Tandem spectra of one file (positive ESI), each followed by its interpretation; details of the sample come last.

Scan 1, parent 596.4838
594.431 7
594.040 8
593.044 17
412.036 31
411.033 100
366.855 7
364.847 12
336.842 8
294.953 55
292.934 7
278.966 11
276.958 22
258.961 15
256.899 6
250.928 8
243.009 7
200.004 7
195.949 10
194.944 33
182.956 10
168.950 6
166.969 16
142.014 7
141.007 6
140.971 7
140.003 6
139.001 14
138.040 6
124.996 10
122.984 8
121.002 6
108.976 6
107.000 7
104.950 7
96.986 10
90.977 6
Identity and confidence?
Best ion formula, uncertain: C35H66NO6+. This scan alone may not settle the call. Some main peaks are unassigned, so the spectrum may be mixed. RT 9.3 min.

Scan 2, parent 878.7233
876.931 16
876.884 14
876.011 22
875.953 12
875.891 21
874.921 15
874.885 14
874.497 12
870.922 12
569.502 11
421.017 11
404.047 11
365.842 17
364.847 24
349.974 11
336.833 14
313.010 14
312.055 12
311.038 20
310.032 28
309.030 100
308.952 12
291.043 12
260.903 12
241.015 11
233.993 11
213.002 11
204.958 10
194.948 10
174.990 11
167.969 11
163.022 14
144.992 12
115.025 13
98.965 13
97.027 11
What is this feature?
Best ion formula, uncertain: C56H96NO6+. RT 9.4 min.

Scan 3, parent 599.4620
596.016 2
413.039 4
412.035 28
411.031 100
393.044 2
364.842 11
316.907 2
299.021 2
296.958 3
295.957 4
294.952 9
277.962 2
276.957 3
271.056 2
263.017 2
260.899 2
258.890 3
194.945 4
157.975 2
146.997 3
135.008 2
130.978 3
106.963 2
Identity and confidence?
Best ion formula, uncertain: C38H63O5+. This scan alone may not settle the call. Some main peaks are unassigned, so the spectrum may be mixed. RT 9.4 min.

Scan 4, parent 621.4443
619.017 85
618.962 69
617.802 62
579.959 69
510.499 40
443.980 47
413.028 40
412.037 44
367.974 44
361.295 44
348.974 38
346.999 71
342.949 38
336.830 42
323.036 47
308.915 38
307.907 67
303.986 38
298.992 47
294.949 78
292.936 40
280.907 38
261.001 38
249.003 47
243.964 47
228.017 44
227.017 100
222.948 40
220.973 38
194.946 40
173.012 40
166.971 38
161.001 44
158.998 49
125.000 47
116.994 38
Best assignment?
Best ion formula, uncertain: C38H62NaO5+. Another ion of the same compound would help confirm this. RT 9.4 min.

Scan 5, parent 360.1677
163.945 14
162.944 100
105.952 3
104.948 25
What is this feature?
Best ion formula, uncertain: C16H26NO8+. This scan alone may not settle the call. Some main peaks are unassigned, so the spectrum may be mixed. RT 9.4 min.

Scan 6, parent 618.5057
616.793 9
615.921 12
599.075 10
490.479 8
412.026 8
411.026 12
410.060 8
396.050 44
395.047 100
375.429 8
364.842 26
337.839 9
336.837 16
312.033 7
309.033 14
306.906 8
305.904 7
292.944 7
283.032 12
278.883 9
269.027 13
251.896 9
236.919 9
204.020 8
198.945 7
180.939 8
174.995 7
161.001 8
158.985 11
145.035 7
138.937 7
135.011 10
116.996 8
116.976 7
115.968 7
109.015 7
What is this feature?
Best ion formula, uncertain: C38H68NO5+. This scan alone may not settle the call. Some main peaks are unassigned, so the spectrum may be mixed. RT 9.5 min.

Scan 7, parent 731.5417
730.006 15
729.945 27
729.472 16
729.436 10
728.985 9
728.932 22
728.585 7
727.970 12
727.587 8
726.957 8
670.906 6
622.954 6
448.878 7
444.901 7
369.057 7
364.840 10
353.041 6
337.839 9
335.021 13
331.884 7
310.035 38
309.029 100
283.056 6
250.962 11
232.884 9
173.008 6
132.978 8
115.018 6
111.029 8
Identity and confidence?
Best ion formula, uncertain: C42H76NaO8+. Another ion of the same compound would help confirm this. RT 9.5 min.

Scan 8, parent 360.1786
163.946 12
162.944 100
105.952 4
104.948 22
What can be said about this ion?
Best ion formula, uncertain: C20H26NO5+. This scan alone may not settle the call. Some main peaks are unassigned, so the spectrum may be mixed. RT 9.5 min.

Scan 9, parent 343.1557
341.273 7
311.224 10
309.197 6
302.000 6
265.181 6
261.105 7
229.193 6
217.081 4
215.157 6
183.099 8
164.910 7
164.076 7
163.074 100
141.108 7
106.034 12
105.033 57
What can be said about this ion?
[M+H]+ of C20H22O5; a weak lead is Di(propylene glycol) dibenzoate, CC(COCC(C)OC(=O)c1ccccc1)OC(=O)c1ccccc1 or something close to it. This scan alone may not settle the call. Estimated probability 0.67. RT 9.6 min.
Ranked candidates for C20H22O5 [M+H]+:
Di(propylene glycol) dibenzoate, CC(COCC(C)OC(=O)c1ccccc1)OC(=O)c1ccccc1: 0.42
2-(2-benzoyloxypropoxy)propyl benzoate, CC(COC(=O)c1ccccc1)OCC(C)OC(=O)c1ccccc1: 0.10
3-(3-benzoyloxypropoxy)propyl benzoate, O=C(OCCCOCCCOC(=O)c1ccccc1)c1ccccc1: 0.09
something else: 0.39

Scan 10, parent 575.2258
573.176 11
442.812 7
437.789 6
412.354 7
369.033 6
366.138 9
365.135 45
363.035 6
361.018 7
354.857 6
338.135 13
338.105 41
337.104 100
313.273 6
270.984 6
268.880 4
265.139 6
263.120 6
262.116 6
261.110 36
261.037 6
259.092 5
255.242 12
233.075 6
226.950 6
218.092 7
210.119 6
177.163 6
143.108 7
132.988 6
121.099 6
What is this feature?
Likely formula C31H36O9 ([M+Na]+, ion C31H36NaO9+). Estimated probability 0.75. RT 9.9 min.

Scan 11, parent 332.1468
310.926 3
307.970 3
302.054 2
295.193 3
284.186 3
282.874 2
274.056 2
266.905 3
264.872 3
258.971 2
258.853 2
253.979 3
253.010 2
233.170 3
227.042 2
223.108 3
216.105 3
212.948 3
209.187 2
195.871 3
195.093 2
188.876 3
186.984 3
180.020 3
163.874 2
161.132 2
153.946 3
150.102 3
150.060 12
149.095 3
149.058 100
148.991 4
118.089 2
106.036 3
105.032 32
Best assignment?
[M+NH4]+ of C18H18O5; a weak lead is Diethylene glycol dibenzoate, O=C(OCCOCCOC(=O)c1ccccc1)c1ccccc1 or something close to it. Estimated probability 0.54. RT 10.0 min.
Ranked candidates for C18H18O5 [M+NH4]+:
Diethylene glycol dibenzoate, O=C(OCCOCCOC(=O)c1ccccc1)c1ccccc1: 0.27
something else: 0.73

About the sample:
Organism: Homo sapiens
MS platform: maXis
Study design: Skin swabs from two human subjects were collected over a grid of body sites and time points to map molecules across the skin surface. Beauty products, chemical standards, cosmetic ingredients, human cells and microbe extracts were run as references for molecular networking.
Material: skin swab
Title: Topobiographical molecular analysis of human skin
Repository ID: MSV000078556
